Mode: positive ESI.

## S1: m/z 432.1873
95.0497 = 2468 (C6H7O+) / 109.0654 = 3174 (C7H9O+) / 167.0710 = 2947 (C9H11O3+) / 175.0754 = 2646 (C11H11O2+) / 189.0909 = 2637 (C12H13O2+) / 203.1073 = 2544 (C13H15O2+) / 205.0860 = 2952 (C12H13O3+) / 217.0857 = 2930 / 219.1017 = 2454 (C13H15O3+) / 231.1018 = 3862 (C14H15O3+) / 245.1169 = 3069 / 249.1113 = 2710 / 259.0976 = 4380 / 263.0924 = 2515 / 273.1128 = 4807 (C16H17O4+ (loss of C3H13NO6)) / 277.1080 = 4128 / 287.0922 = 3379 (C16H15O5+ (loss of C3H15NO5)) / 291.1234 = 4473 (C16H19O5+ (loss of C3H11NO5)) / 301.1081 = 3655 (C17H17O5+ (loss of C2H13NO5)) / 305.1022 = 4272 (C16H17O6+ (loss of C3H13NO4)) / 305.1392 = 3770 (C17H21O5+ (loss of C2H9NO5)) / 319.1183 = 6255 (C17H19O6+ (loss of C2H11NO4)) / 323.1130 = 3687 (C16H19O7+ (loss of C3H11NO3)) / 333.1337 = 5210 (C18H21O6+ (loss of CH9NO4)) / 337.1290 = 7393 (C17H21O7+ (loss of C2H9NO3)) / 347.1126 = 4402 / 351.1071 = 2537 / 351.1444 = 8618 (C18H23O7+ (loss of CH7NO3)) / 355.1395 = 3481 (C17H23O8+ (loss of C2H7NO2)) / 361.1270 = 3013 / 365.1225 = 6978 / 369.1555 = 3965 (C18H25O8+ (loss of CH5NO2)) / 379.1389 = 9360 / 379.1775 = 2788 / 383.1341 = 4707 (C18H23O9+ (loss of CH7NO)) / 397.1491 = 10000
Assignment: Likely formula C19H26O10 ([M+NH4]+, ion C19H30NO10+). Confidence 0.93. Observed at 311 s.

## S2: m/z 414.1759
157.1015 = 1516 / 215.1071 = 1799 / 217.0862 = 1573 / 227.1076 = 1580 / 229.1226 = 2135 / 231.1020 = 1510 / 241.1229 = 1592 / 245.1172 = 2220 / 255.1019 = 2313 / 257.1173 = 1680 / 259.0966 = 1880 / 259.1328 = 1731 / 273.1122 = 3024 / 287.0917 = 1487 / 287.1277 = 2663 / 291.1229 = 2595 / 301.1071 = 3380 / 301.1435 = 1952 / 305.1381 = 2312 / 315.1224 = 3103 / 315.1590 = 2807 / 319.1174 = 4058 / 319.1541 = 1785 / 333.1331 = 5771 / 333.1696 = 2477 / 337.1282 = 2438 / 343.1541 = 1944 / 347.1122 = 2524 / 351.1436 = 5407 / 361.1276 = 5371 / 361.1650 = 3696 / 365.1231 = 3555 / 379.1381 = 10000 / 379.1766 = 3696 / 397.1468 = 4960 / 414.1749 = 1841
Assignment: Likely formula C19H24O9 ([M+NH4]+, ion C19H28NO9+). Observed at 309 s.

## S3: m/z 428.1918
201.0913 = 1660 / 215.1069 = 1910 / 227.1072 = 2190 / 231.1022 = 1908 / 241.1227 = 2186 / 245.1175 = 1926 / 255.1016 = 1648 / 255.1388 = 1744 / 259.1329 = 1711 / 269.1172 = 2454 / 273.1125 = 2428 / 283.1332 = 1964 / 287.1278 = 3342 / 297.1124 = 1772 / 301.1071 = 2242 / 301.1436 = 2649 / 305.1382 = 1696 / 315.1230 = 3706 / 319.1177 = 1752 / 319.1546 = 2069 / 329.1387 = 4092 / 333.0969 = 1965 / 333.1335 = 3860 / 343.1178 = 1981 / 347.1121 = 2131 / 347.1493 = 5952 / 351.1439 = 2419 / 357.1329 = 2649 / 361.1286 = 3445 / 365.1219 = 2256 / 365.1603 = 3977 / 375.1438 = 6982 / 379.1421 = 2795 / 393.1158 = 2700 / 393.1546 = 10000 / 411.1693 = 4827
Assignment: Likely formula C20H26O9 ([M+NH4]+, ion C20H30NO9+). Observed at 309 s.

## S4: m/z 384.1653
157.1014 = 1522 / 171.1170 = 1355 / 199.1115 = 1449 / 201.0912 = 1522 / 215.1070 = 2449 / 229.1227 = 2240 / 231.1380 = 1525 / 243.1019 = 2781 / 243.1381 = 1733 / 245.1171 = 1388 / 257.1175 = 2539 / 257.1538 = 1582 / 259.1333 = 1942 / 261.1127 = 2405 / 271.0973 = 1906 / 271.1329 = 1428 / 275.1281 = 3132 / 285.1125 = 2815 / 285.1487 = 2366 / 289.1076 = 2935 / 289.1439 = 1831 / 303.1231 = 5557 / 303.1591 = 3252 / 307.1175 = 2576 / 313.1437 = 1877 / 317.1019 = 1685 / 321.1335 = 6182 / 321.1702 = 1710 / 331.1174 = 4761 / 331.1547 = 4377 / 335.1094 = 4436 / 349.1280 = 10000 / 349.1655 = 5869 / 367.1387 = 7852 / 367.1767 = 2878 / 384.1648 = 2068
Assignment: Likely formula C18H22O8 ([M+NH4]+, ion C18H26NO8+). Observed at 304 s.

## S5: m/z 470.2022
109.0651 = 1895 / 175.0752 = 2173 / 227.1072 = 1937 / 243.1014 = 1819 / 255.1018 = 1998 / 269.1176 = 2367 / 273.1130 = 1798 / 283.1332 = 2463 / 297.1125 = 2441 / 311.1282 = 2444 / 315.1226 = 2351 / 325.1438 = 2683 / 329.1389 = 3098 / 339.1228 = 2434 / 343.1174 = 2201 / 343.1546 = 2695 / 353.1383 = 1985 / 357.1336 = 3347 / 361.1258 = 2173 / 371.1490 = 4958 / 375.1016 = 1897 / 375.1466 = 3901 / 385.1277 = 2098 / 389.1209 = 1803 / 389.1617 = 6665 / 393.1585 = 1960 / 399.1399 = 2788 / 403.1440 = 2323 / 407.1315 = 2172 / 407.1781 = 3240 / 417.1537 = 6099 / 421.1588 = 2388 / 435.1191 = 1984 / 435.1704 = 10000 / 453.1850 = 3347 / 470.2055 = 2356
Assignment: Likely formula C22H28O10 ([M+NH4]+, ion C22H32NO10+). Observed at 300 s.

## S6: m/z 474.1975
95.0498 = 3167 (C6H7O+) / 109.0652 = 4043 (C7H9O+) / 153.0549 = 3333 (C8H9O3+) / 163.0752 = 3457 (C10H11O2+) / 167.0706 = 3232 (C9H11O3+) / 175.0757 = 2971 (C11H11O2+) / 231.1015 = 3499 / 245.1182 = 3049 (C15H17O3+) / 255.1035 = 3442 (C16H15O3+) / 257.1172 = 3398 (C16H17O3+) / 259.0969 = 3115 (C15H15O4+) / 269.1179 = 3440 / 273.1131 = 3098 / 287.1287 = 3040 / 301.1079 = 4133 / 315.1236 = 3955 (C18H19O5+ (loss of C3H13NO6)) / 319.1181 = 3665 / 329.1024 = 3486 (C18H17O6+ (loss of C3H15NO5)) / 329.1393 = 4634 (C19H21O5+ (loss of C2H11NO6)) / 333.1338 = 4565 (C18H21O6+ (loss of C3H11NO5)) / 343.1176 = 3833 / 347.1127 = 4795 / 347.1498 = 4077 (C19H23O6+ (loss of C2H9NO5)) / 361.1288 = 6406 (C19H21O7+ (loss of C2H11NO4)) / 365.1218 = 3640 / 375.1440 = 5908 / 379.1394 = 6113 (C19H23O8+ (loss of C2H9NO3)) / 389.1228 = 3562 / 393.1161 = 2920 / 393.1566 = 6509 (C20H25O8+ (loss of CH7NO3)) / 403.1320 = 3381 / 407.1350 = 5908 (C20H23O9+ (loss of CH9NO2)) / 411.1702 = 4480 / 421.1458 = 9526 / 425.1473 = 3621 (C20H25O10+ (loss of CH7NO)) / 439.1590 = 10000
Assignment: Likely formula C21H28O11 ([M+NH4]+, ion C21H32NO11+). Confidence 0.90. Observed at 307 s.

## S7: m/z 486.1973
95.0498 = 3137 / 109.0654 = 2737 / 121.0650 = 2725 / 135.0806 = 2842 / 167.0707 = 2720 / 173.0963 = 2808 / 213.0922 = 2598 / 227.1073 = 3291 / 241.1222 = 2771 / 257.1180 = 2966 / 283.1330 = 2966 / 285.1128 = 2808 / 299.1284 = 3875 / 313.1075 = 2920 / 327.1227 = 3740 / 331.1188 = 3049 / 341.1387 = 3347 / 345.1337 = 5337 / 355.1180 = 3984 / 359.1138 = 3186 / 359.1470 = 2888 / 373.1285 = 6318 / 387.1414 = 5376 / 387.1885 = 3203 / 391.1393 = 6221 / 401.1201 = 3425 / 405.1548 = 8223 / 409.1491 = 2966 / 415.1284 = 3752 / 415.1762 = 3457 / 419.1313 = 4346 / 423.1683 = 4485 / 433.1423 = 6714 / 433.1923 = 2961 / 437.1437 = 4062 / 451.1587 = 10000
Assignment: Likely formula C22H28O11 ([M+NH4]+, ion C22H32NO11+). Observed at 307 s.

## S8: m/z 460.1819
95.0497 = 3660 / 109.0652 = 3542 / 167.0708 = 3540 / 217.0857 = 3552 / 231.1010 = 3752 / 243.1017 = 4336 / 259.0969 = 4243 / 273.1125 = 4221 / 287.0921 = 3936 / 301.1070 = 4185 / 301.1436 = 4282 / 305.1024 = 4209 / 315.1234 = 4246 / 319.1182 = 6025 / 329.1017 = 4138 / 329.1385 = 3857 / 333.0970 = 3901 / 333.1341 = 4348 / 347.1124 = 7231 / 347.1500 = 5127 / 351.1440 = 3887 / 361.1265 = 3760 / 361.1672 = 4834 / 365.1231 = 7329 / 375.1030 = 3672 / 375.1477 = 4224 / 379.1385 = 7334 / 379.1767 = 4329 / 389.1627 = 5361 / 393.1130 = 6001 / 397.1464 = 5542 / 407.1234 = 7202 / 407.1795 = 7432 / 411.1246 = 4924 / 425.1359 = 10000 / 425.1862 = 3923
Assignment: The ion is C20H30NO11+. Observed at 309 s.

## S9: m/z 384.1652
157.1015 = 1393 (C12H13+) / 171.1169 = 1396 (C13H15+) / 173.0961 = 1521 (C12H13O+) / 201.0913 = 1664 (C13H13O2+ (loss of C5H13NO6)) / 215.1071 = 2277 (C14H15O2+ (loss of C4H11NO6)) / 217.1224 = 1536 (C14H17O2+ (loss of C4H9NO6)) / 229.1225 = 2253 (C15H17O2+ (loss of C3H9NO6)) / 243.1021 = 2133 (C15H15O3+ (loss of C3H11NO5)) / 243.1382 = 1682 (C16H19O2+ (loss of C2H7NO6)) / 257.1178 = 2659 (C16H17O3+ (loss of C2H9NO5)) / 257.1540 = 1935 (C17H21O2+ (loss of CH5NO6)) / 259.1335 = 1726 (C16H19O3+ (loss of C2H7NO5)) / 261.1128 = 1984 (C15H17O4+ (loss of C3H9NO4)) / 271.0971 = 1979 (C16H15O4+ (loss of C2H11NO4)) / 271.1331 = 1392 (C17H19O3+ (loss of CH7NO5)) / 275.1282 = 3184 (C16H19O4+ (loss of C2H7NO4)) / 285.1127 = 2224 (C17H17O4+ (loss of CH9NO4)) / 285.1490 = 2433 / 289.1076 = 2791 (C16H17O5+ (loss of C2H9NO3)) / 289.1438 = 1748 (C17H21O4+ (loss of CH5NO4)) / 303.1232 = 5273 (C17H19O5+ (loss of CH7NO3)) / 303.1596 = 3906 / 307.1180 = 2146 (C16H19O6+ (loss of C2H7NO2)) / 313.1439 = 1744 / 317.1021 = 1595 (C17H17O6+ (loss of CH9NO2)) / 321.1336 = 5342 (C17H21O6+ (loss of CH5NO2)) / 321.1705 = 1857 / 331.1176 = 4268 / 331.1546 = 4670 / 335.1134 = 2325 (C17H19O7+ (loss of CH7NO)) / 349.1283 = 10000 / 349.1659 = 6201 / 352.1395 = 1467 (C17H22NO7+ (loss of CH4O)) / 366.1550 = 1492 (C18H24NO7+ (loss of H2O)) / 367.1392 = 7407 (C18H23O8+ (loss of NH3)) / 367.1767 = 3347
Assignment: Likely formula C18H22O8 ([M+NH4]+, ion C18H26NO8+). Confidence 0.98. Observed at 310 s.

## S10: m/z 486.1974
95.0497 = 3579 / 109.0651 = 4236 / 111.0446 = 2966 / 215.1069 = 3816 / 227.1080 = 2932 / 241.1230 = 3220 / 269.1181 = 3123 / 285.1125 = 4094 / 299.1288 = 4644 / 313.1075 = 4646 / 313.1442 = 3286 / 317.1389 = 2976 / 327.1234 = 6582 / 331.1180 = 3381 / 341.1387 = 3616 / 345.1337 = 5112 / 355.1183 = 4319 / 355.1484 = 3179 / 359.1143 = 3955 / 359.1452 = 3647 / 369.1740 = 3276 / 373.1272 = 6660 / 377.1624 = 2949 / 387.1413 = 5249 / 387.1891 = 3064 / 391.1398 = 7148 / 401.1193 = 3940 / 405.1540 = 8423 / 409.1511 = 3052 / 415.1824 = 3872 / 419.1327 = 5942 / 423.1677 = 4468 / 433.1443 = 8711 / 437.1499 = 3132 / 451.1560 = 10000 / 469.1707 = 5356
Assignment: The ion is C22H32NO11+. Observed at 301 s.

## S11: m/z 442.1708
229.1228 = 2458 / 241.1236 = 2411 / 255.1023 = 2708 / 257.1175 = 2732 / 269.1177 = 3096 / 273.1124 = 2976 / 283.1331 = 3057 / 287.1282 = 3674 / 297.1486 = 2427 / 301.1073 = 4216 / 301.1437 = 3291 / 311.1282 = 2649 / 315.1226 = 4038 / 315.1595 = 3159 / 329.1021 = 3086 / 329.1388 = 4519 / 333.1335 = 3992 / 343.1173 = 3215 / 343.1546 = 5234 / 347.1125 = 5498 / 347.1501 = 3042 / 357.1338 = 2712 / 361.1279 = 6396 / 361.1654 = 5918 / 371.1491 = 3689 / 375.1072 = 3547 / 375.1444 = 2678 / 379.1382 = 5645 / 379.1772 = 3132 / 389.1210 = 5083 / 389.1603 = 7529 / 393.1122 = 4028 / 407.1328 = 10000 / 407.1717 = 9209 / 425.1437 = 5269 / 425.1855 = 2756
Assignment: Likely formula C20H24O10 ([M+NH4]+, ion C20H28NO10+). Observed at 306 s.

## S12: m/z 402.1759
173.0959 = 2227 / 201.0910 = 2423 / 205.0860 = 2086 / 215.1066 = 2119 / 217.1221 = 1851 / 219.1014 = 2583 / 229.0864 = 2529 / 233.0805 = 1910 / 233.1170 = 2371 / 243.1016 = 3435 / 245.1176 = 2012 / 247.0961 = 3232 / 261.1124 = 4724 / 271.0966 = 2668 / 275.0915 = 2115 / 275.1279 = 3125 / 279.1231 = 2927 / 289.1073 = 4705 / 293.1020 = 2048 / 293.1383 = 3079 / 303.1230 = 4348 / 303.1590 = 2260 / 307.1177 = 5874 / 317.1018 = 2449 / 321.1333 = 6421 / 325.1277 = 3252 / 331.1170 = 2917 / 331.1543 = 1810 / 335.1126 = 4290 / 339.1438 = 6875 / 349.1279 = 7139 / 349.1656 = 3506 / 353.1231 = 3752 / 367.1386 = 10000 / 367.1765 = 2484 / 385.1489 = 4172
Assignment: Likely formula C18H24O9 ([M+NH4]+, ion C18H28NO9+). Observed at 301 s.

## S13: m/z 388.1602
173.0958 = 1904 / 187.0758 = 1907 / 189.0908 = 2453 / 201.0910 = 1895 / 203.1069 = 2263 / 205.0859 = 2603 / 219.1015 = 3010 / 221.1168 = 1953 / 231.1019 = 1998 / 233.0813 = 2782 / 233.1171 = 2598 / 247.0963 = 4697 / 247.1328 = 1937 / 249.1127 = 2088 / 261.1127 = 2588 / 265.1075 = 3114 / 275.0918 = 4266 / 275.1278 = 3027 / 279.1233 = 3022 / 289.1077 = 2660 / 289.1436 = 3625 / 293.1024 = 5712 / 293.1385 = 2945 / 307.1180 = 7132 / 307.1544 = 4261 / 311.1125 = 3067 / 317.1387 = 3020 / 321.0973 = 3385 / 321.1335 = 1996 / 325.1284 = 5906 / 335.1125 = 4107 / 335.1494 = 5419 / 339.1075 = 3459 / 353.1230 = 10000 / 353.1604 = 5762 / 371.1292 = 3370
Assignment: Likely formula C17H22O9 ([M+NH4]+, ion C17H26NO9+). Observed at 302 s.

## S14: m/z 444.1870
215.1072 = 2296 (C14H15O2+) / 229.1224 = 2242 (C15H17O2+) / 241.1230 = 2288 (C16H17O2+) / 243.1021 = 2908 (C15H15O3+) / 245.1173 = 1991 (C15H17O3+ (loss of C5H13NO7)) / 257.1171 = 2908 / 261.1129 = 2410 (C15H17O4+ (loss of C5H13NO6)) / 271.0973 = 2367 / 271.1336 = 2098 (C17H19O3+ (loss of C3H11NO7)) / 275.1284 = 2275 (C16H19O4+ (loss of C4H11NO6)) / 285.1129 = 3015 (C17H17O4+ (loss of C3H13NO6)) / 289.1077 = 2395 / 299.1282 = 2134 (C18H19O4+ (loss of C2H11NO6)) / 303.1233 = 4272 (C17H19O5+ (loss of C3H11NO5)) / 313.1076 = 2683 (C18H17O5+ (loss of C2H13NO5)) / 317.1022 = 2532 (C17H17O6+ (loss of C3H13NO4)) / 317.1391 = 3423 (C18H21O5+ (loss of C2H9NO5)) / 321.1342 = 2222 (C17H21O6+ (loss of C3H9NO4)) / 331.1180 = 5298 (C18H19O6+ (loss of C2H11NO4)) / 335.1126 = 1956 / 335.1501 = 2264 (C18H23O6+ (loss of C2H7NO4)) / 345.1338 = 4971 (C19H21O6+ (loss of CH9NO4)) / 345.1710 = 2207 / 349.1291 = 5298 (C18H21O7+ (loss of C2H9NO3)) / 359.1129 = 3220 (C19H19O7+ (loss of CH11NO3)) / 363.1444 = 7100 (C19H23O7+ (loss of CH7NO3)) / 367.1390 = 2534 (C18H23O8+ (loss of C2H7NO2)) / 373.1277 = 2646 / 373.1656 = 2251 / 377.1227 = 5249 / 381.1555 = 4478 (C19H25O8+ (loss of CH5NO2)) / 391.1382 = 7197 / 391.1775 = 3164 / 395.1344 = 3750 (C19H23O9+ (loss of CH7NO)) / 409.1475 = 10000 / 427.1613 = 3293 (C20H27O10+ (loss of NH3))
Assignment: Likely formula C20H26O10 ([M+NH4]+, ion C20H30NO10+). Confidence 0.99. Observed at 305 s.

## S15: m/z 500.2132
95.0497 = 3125 (C6H7O+) / 109.0653 = 3232 (C7H9O+) / 125.0602 = 2839 (C7H9O2+) / 159.0805 = 2900 (C11H11O+) / 185.0973 = 2712 (C13H13O+) / 201.0909 = 3467 (C13H13O2+) / 229.0866 = 2896 (C14H13O3+) / 253.1252 = 3257 / 257.1166 = 2703 / 271.1325 = 3330 / 281.1190 = 3223 / 285.1136 = 3293 / 299.1294 = 3582 / 309.1136 = 2898 / 313.1083 = 3174 / 323.1300 = 2759 (C20H19O4+ (loss of C3H15NO7)) / 327.1239 = 4333 / 341.1402 = 5186 (C20H21O5+ (loss of C3H13NO6)) / 355.1560 = 3267 (C21H23O5+ (loss of C2H11NO6)) / 359.1092 = 3003 / 359.1494 = 3596 (C20H23O6+ (loss of C3H11NO5)) / 369.1349 = 3196 (C21H21O6+ (loss of C2H13NO5)) / 373.1254 = 3074 / 387.1447 = 6255 (C21H23O7+ (loss of C2H11NO4)) / 401.1608 = 5781 (C22H25O7+ (loss of CH9NO4)) / 405.1590 = 4243 / 415.1444 = 3152 / 419.1308 = 2883 / 419.1774 = 5654 / 429.1483 = 4302 / 433.1560 = 4407 / 437.1895 = 2781 (C18H31NO11+•) / 447.1657 = 8989 (C23H27O9+ (loss of 2 H2O + NH3)) / 451.1667 = 2991 / 465.1842 = 10000 / 482.3117 = 2732
Assignment: The ion is C23H34NO11+. This scan alone may not settle the call. Confidence 0.97. Observed at 307 s.

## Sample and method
Source given for the study: environmental samples
Mass spectrometer: Q Exactive
Preparation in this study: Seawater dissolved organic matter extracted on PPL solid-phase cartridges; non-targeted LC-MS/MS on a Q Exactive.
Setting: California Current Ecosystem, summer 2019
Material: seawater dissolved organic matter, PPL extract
Extract: PPL solid-phase extraction
Study: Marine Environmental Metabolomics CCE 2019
